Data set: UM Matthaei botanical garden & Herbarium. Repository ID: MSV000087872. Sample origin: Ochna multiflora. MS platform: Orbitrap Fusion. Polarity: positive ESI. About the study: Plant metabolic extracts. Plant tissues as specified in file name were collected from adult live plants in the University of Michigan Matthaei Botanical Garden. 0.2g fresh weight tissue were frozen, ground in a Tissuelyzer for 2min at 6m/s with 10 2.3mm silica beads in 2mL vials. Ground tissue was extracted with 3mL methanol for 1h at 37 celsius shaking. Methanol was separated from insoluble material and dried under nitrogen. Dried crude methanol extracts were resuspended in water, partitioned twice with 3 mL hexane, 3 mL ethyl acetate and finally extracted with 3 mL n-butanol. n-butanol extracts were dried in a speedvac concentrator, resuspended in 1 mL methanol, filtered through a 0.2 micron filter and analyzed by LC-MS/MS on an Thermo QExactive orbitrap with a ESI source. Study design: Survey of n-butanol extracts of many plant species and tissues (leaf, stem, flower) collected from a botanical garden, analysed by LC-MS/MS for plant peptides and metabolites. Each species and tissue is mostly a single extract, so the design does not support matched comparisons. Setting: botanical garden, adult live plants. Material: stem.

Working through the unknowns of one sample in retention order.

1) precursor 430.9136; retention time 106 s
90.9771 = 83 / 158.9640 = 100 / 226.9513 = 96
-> Likely inorganic or metal-containing ion.

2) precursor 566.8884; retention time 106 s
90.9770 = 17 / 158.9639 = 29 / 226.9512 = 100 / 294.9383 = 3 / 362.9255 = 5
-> Likely inorganic or metal-containing ion.

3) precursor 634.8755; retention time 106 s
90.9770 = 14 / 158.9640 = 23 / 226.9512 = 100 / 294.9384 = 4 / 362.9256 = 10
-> Likely inorganic or metal-containing ion.

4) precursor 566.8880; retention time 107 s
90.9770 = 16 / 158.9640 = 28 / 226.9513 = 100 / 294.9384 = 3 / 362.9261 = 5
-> Likely inorganic or metal-containing ion.

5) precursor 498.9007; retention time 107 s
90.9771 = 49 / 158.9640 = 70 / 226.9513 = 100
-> Reads as salt cluster ion (C7H3O10F6Na6+).

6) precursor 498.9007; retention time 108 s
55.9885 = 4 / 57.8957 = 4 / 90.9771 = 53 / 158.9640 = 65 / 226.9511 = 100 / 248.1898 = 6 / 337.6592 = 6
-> Reads as salt cluster ion (C7H3O10F6Na6+).

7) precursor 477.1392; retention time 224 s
327.0857 = 30 C18H15O6+ loss of C5H10O5 / 341.1021 = 2 / 355.0810 = 3 / 357.0965 = 100 C19H17O7+ loss of C4H8O4 / 367.1187 = 7 C21H19O6+ loss of C2H6O5 / 369.0958 = 2 / 381.0964 = 32 C21H17O7+ loss of C2H8O4 / 387.1064 = 10 C20H19O8+ loss of C3H6O3 / 395.1119 = 15 C22H19O7+ loss of CH6O4 / 399.1071 = 3 / 411.1069 = 38 C22H19O8+ loss of CH6O3 / 423.1072 = 29 C23H19O8+ loss of 3 H2O / 441.1176 = 73 C23H21O9+ loss of 2 H2O / 459.1282 = 81 C23H23O10+ loss of H2O / 477.1387 = 69 C23H25O11+ (precursor)
-> [M+H]+ of C23H24O11; a weak lead is Orientin 7,3'-dimethyl ether, COc1cc(-c2cc(=O)c3c(O)cc(OC)c(C4OC(CO)C(O)C(O)C4O)c3o2)ccc1O or something close to it.

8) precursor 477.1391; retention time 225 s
186.1060 = 3 / 273.1437 = 3 / 327.0867 = 29 C18H15O6+ loss of C5H10O5 / 337.3749 = 4 / 337.4108 = 7 / 355.0786 = 5 / 357.0966 = 100 C19H17O7+ loss of C4H8O4 / 367.1178 = 7 C21H19O6+ loss of C2H6O5 / 381.0967 = 31 C21H17O7+ loss of C2H8O4 / 387.1068 = 8 C20H19O8+ loss of C3H6O3 / 391.8103 = 3 / 395.1120 = 16 C22H19O7+ loss of CH6O4 / 411.1072 = 36 C22H19O8+ loss of CH6O3 / 423.1073 = 34 C23H19O8+ loss of 3 H2O / 441.1172 = 74 C23H21O9+ loss of 2 H2O / 459.1281 = 82 C23H23O10+ loss of H2O / 477.1385 = 72 C23H25O11+ (precursor)
-> [M+H]+ of C23H24O11; a weak lead is Orientin 7,3'-dimethyl ether, COc1cc(-c2cc(=O)c3c(O)cc(OC)c(C4OC(CO)C(O)C(O)C4O)c3o2)ccc1O or something close to it.

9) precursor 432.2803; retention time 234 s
87.0449 = 4 / 89.0601 = 100 C4H9O2+ (*CCOCCO) / 133.0859 = 76 C6H13O3+ (*CCOCCOCCO) / 177.1116 = 26 C8H17O4+ (*CCOCCOCCOCCO) / 187.9937 = 3 / 221.1388 = 6 C10H21O5+ (*CCOCCOCCOCCOCCO) / 415.2549 = 19 C18H39O10+ loss of NH3
-> Likely Nonaethylene glycol, OCCOCCOCCOCCOCCOCCOCCOCCOCCO (C18H38O10, [M+NH4]+). Likely class: Organooxygen compounds.
Candidates for C18H38O10 [M+NH4]+, with the chance of each: 88% Nonaethylene glycol, OCCOCCOCCOCCOCCOCCOCCOCCOCCO; 12% something else

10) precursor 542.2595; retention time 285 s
133.0503 = 2 / 137.0599 = 4 C8H9O2+ / 155.0853 = 13 C12H11+ / 183.1169 = 15 C14H15+ / 197.1324 = 12 C15H17+ / 213.1272 = 100 C15H17O+ / 213.7806 = 2 / 337.3809 = 4 / 337.4180 = 4
-> Tentative composition C24H41NNaO11+. This ion alone may not settle the call.

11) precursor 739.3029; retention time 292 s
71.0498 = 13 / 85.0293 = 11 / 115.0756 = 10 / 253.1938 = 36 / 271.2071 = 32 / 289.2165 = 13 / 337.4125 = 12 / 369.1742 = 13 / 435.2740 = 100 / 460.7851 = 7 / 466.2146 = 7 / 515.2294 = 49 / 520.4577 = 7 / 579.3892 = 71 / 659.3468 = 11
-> Precursor loses SO3 to 659.3468. Low-mass fragments fit 115.0756 C6H11O2+, 85.0293 C4H5O2+, 71.0498 C4H7O+.

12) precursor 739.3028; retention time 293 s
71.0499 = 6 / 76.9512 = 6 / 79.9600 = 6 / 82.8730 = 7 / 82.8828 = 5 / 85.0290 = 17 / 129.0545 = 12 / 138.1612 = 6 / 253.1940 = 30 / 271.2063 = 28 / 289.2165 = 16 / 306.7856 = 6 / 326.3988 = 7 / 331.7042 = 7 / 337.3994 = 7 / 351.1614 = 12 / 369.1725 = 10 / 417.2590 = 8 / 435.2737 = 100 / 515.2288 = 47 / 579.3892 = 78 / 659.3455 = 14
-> Precursor loses SO3 to 659.3455. Low-mass fragments fit 85.0290 C4H5O2+, 71.0499 C4H7O+.

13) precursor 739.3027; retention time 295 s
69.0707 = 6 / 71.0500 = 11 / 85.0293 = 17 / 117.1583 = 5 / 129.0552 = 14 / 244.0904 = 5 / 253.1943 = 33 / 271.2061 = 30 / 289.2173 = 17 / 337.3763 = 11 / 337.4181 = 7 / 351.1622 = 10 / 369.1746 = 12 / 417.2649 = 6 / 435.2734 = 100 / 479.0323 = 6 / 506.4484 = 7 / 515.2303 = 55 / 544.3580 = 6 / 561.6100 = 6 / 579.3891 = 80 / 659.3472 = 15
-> Precursor loses SO3 to 659.3472. Low-mass fragments fit 129.0552 C6H9O3+, 85.0293 C4H5O2+, 71.0500 C4H7O+, 69.0707 C5H9+.

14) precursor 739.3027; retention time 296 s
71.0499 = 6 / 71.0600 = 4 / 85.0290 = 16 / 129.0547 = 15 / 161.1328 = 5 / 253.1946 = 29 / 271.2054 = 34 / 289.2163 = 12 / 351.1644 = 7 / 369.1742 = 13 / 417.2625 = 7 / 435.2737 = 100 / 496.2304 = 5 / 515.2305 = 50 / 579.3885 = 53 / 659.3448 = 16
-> Precursor loses SO3 to 659.3448. Low-mass fragments fit 161.1328 C12H17+, 129.0547 C6H9O3+, 85.0290 C4H5O2+, 71.0499 C4H7O+.

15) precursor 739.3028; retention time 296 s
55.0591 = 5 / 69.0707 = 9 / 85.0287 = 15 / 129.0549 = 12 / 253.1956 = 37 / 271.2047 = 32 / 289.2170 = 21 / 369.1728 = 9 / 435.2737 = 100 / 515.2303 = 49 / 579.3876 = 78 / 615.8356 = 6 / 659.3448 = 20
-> Precursor loses SO3 to 659.3448. Low-mass fragments fit 129.0549 C6H9O3+, 85.0287 C4H5O2+, 69.0707 C5H9+.
